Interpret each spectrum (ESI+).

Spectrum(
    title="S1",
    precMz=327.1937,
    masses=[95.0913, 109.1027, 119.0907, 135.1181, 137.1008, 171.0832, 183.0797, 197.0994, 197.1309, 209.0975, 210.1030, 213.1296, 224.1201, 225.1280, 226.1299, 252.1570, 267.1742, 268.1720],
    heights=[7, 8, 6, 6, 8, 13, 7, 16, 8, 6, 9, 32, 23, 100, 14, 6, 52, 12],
    label=["", "", "", "C10H15+", "", "", "C13H11O+", "", "C15H17+", "C15H13O+", "", "", "", "C16H17O+", "", "", "C19H23O+ loss of C2H4O2", ""]
)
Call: Tentative composition C21H27O3+. Confidence 0.64. Eluted at 378 s.

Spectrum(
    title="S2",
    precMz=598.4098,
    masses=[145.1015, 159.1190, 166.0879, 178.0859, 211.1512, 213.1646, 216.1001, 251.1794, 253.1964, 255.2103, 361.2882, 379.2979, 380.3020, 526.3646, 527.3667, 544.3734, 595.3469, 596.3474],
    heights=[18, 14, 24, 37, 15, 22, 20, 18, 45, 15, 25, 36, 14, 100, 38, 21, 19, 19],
    label=["C11H13+", "", "", "C10H12NO2+", "", "C16H21+", "C13H14NO2+", "C19H23+", "C19H25+", "C19H27+", "C27H37+", "C27H39O+", "", "C36H48NO2+ loss of H8O4", "", "C36H50NO3+ loss of 3 H2O", "", ""]
)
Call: Ion C36H56NO6+, likely [M+H]+ of C36H55NO6; structure open. Confidence 0.82. Eluted at 374 s.
Ranked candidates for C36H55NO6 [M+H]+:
  CC(CCCC(C)C1CCC2C3C(O)CC4CC(O)CCC4(C)C3CC(O)C12C)C(=O)NC(Cc1ccccc1)C(=O)O (in silico), p=15%
  not listed, p=85%

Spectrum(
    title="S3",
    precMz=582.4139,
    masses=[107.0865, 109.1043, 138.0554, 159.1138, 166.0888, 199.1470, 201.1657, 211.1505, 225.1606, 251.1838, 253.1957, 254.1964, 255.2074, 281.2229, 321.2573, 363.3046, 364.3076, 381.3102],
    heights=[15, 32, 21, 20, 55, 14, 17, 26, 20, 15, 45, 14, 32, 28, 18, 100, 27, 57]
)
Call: Small ions: 107.0865 C8H11+. Eluted at 432 s.

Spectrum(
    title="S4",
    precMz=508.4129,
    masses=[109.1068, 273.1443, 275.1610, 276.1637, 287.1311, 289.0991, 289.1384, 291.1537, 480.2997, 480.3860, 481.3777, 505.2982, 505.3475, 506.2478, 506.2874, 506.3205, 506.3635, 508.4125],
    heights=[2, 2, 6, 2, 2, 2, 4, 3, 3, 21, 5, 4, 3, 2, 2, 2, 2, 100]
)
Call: Composition C27H59NO5P+; not identified further. A better scan would help confirm this. Eluted at 434 s.

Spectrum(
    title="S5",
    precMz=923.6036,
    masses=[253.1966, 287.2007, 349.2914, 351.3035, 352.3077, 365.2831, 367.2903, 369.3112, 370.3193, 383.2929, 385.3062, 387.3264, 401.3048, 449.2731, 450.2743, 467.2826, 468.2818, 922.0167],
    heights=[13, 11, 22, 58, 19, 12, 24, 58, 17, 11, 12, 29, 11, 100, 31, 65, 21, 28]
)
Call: Tentative composition C52H86N2NaO10+. The selected precursor is its M+2 isotope peak. Confidence 0.68. Eluted at 307 s.

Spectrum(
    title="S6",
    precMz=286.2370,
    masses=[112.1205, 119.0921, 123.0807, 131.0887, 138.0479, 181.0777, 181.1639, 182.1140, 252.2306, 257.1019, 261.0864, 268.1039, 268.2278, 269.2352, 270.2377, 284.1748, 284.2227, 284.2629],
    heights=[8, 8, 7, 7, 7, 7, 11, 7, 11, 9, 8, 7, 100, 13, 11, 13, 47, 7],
    label=["", "", "C8H11O+", "", "", "", "", "", "", "", "", "", "C16H30NO2+ loss of H2O", "", "", "", "", ""]
)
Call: Ion C16H32NO3+, likely [M+H]+ of C16H31NO3; structure open. Confidence 0.76. Eluted at 172 s.

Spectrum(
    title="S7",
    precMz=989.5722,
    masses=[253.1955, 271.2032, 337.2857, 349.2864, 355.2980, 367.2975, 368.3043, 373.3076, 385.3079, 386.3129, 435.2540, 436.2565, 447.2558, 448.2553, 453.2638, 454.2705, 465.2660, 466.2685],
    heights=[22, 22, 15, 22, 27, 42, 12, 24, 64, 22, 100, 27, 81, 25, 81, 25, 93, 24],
    label=["C19H25+", "", "", "", "", "", "", "", "", "", "", "", "", "", "", "", "", ""]
)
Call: Tentative composition C50H89N2O13S2+. Another ion of the same compound would help confirm this. Confidence 0.66. Eluted at 276 s.

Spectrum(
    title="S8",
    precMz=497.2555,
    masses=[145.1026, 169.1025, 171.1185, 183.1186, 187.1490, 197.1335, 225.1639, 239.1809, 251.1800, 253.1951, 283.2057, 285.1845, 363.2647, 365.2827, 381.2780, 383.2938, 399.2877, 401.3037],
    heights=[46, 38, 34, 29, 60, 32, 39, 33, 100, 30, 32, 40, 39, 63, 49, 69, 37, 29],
    label=["", "C13H13+", "C10H19S+", "C11H19S+", "C14H19+", "C15H17+", "C17H21+", "", "", "C19H25+", "C20H27O+", "C19H25O2+", "", "", "C23H41O2S+", "", "C26H39O3+ loss of H2O4S", "C26H41O3+ loss of O4S"]
)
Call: Tentative composition C26H41O7S+. Another ion of the same compound would help confirm this. Confidence 0.84. Eluted at 258 s.

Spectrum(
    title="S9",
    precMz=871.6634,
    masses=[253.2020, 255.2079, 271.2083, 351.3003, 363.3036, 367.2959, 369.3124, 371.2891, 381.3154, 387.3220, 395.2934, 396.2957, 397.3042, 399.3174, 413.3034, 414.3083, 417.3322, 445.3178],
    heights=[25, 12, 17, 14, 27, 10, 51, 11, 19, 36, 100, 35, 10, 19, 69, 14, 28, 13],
    label=["C13H25N4O+", "", "", "", "", "", "", "", "", "", "", "", "", "", "", "", "", ""]
)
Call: Tentative composition C46H88N8NaO6+. Another ion of the same compound would help confirm this. Confidence 0.69. Eluted at 339 s.

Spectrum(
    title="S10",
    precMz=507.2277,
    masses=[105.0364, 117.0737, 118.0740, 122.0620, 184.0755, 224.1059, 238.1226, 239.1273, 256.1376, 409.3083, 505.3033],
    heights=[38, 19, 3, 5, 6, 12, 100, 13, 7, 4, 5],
    label=["", "", "", "", "C12H10NO+", "C15H14NO+", "C16H16NO+", "", "", "", ""]
)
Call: Tentatively Asperphenamate, O=C(NC(COC(=O)C(Cc1ccccc1)NC(=O)c1ccccc1)Cc1ccccc1)c1ccccc1 (C32H30N2O4, [M+H]+). Class: Carboxylic acids and derivatives. Another ion of the same compound would help confirm this. Confidence 0.62. Eluted at 360 s.

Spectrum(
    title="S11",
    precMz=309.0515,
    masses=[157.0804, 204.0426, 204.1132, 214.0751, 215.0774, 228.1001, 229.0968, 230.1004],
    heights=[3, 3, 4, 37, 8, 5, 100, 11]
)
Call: Neutral losses: SO3 to 229.0968. Tentative formulas, best first: C13H13N2O5S+ (score 0.09, explains 59%). Eluted at 157 s.

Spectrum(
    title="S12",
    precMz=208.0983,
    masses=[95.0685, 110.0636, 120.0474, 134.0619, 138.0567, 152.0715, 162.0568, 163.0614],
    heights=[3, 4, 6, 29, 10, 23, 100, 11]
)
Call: Neutral losses: C2H6O to 162.0568. Tentative formulas, best first: C8H18NO3S+ (score 0.15, explains 52%). Eluted at 232 s.

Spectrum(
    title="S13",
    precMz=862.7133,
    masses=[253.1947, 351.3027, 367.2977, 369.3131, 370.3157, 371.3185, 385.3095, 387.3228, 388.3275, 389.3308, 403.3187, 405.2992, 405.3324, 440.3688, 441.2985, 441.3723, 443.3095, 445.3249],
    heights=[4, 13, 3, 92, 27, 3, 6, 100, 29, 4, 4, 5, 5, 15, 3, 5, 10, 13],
    label=["", "C26H39+", "", "C26H41O+", "", "", "C26H41O2+", "C26H43O2+", "", "", "", "C25H41O4+", "C26H45O3+", "C26H50NO4+", "", "", "", ""]
)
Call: Ion C52H96NO8+, likely [2M+NH4]+ of C26H46O4; structure open. Class: Steroids and steroid derivatives. Another ion of the same compound would help confirm this. Confidence 0.89. Eluted at 336 s.

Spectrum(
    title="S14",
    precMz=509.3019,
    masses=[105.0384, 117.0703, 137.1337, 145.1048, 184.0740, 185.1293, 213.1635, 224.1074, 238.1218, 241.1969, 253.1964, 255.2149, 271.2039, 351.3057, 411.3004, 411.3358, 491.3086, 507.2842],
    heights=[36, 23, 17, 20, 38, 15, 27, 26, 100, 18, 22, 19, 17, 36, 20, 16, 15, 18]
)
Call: Small ions: 137.1337 C10H17+, 117.0703 C9H9+. Eluted at 357 s.

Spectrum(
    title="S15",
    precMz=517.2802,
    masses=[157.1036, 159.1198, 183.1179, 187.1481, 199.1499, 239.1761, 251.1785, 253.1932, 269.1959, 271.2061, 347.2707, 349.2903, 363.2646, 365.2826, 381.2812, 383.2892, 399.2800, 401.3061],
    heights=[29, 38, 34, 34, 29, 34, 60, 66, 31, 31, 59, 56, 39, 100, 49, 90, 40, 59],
    label=["C9H17S+", "C9H19S+", "C14H15+", "C14H19+", "C12H23S+", "", "C19H23+", "C19H25+", "", "", "", "C23H41S+", "", "", "", "", "", "C23H45O3S+"]
)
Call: Tentative composition C26H45O8S+. Confidence 0.88. Eluted at 252 s.
Ranked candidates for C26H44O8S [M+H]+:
  CC(C=CC(C)C1CC(O)C2C3CC(O)C4(O)CC(O)CCC4(C)C3CCC12C)COS(=O)(=O)O, p=14%
  not listed, p=86%

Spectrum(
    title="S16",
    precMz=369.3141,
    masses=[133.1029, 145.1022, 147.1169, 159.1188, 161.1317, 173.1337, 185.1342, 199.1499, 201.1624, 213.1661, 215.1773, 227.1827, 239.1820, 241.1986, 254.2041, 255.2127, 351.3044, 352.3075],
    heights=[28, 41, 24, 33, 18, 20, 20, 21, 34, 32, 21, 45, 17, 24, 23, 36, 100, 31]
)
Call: Ion C26H41O+, likely [M+H-2H2O]+ of C26H44O3; structure open. Eluted at 285 s.

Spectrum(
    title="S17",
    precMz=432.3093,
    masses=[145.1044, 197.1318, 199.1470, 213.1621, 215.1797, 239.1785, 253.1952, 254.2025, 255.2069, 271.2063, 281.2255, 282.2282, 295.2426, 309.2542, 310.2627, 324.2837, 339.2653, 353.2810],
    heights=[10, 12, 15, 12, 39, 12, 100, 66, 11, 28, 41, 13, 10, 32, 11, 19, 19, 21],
    label=["", "C15H17+", "C15H19+", "C16H21+", "C16H23+", "C18H23+", "C19H25+", "", "", "C19H27O+", "C21H29+", "", "C22H31+", "C23H33+", "", "", "C24H35O+ loss of C2H7NO3", "C25H37O+ loss of CH5NO3"]
)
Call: Composition C26H42NO4+; not identified further. A better scan would help confirm this. Confidence 0.97. Eluted at 402 s.

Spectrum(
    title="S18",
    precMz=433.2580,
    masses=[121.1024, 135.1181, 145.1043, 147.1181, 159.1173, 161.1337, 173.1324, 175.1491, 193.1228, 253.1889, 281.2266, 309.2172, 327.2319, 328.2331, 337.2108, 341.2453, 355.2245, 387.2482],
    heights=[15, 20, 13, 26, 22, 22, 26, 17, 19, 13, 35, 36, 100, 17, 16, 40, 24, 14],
    label=["C9H13+", "C10H15+", "", "C11H15+", "C12H15+", "C12H17+", "C13H17+", "C13H19+", "C12H17O2+", "", "C21H29+", "", "C22H31O2+", "", "", "C23H33O2+ loss of C2H4O4", "C23H31O3+ loss of C2H6O3", ""]
)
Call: Ion C25H37O6+, likely [M+H]+ of C25H36O6; structure open. Confidence 0.76. Eluted at 355 s.

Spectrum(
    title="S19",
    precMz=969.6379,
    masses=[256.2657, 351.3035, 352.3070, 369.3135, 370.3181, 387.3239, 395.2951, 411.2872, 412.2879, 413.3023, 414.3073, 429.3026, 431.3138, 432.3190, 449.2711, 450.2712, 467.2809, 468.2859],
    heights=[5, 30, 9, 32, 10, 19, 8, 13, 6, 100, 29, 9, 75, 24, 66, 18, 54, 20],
    label=["", "C26H39+", "", "C26H41O+", "", "C26H43O2+", "C27H39O2+", "C27H39O3+", "", "C27H41O3+", "", "C27H41O4+", "C27H43O4+", "", "", "", "", ""]
)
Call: Tentative composition C60H89O10+. Another ion of the same compound would help confirm this. Confidence 0.73. Eluted at 302 s.

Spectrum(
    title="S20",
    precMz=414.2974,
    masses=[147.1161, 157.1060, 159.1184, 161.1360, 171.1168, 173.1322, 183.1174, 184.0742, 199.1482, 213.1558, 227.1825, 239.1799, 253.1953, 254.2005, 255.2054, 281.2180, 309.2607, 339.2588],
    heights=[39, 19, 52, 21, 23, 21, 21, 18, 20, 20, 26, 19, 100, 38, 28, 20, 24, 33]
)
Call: Tentative composition C26H40NO3+. Eluted at 403 s.

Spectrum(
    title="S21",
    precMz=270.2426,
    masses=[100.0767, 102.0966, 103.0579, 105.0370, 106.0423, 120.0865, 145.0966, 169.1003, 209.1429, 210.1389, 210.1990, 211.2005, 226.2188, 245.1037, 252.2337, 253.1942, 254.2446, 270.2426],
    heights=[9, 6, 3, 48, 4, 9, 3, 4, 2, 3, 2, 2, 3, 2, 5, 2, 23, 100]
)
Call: Tentative composition C16H32NO2+. Eluted at 253 s.

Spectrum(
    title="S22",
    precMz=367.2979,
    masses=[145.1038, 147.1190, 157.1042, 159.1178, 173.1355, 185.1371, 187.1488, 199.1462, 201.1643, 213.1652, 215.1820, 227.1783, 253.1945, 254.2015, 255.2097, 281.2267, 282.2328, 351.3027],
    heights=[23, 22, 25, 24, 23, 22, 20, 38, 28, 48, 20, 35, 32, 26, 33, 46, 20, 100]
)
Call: Tentative formulas, best first: C26H39O+ (score 0.70, explains 70%). If C26H39O+: fragment formulas: 281.2267 C21H29+, 255.2097 C19H27+, 253.1945 C19H25+, 227.1783 C17H23+, 213.1652 C16H21+, 201.1643 C15H21+, 199.1462 C15H19+, 187.1488 C14H19+, 159.1178 C12H15+. Eluted at 280 s.

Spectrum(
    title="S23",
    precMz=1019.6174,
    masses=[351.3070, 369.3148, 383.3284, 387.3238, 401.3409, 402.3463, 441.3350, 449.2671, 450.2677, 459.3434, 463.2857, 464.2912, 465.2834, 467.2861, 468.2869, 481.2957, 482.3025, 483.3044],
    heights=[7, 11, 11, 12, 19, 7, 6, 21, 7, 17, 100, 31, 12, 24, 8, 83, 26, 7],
    label=["", "", "", "", "C27H45O2+", "", "", "", "", "", "", "", "", "", "", "", "", ""]
)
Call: A weak lead: LPC 16:1;O, C24H48NO8P, [2M+H]+. Another ion of the same compound would help confirm this. Confidence 0.61. Eluted at 323 s.

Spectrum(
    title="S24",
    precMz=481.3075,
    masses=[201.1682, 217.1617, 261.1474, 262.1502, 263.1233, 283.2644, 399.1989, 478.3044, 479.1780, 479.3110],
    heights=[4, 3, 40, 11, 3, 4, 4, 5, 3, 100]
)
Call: Tentative composition C29H46KO3+. Another ion of the same compound would help confirm this. Eluted at 442 s.

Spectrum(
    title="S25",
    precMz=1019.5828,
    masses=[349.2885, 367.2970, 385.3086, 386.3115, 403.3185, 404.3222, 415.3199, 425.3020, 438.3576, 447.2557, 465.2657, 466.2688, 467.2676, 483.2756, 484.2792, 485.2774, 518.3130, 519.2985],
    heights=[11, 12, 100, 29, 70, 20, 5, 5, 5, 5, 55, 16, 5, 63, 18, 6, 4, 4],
    label=["", "C26H39O+", "C26H41O2+", "", "C26H43O3+", "", "", "C28H41O3+", "", "", "", "", "", "", "", "", "", ""]
)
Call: Tentative composition C52H91O15S2+. Another ion of the same compound would help confirm this. Confidence 0.55. Eluted at 269 s.

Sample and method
Source given for the study: animalia
Instrument: maXis
Preparation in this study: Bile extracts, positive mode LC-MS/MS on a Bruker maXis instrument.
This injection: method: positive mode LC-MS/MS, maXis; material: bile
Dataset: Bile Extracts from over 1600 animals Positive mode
Keywords: Bile Acids, Animals, Bile Salts
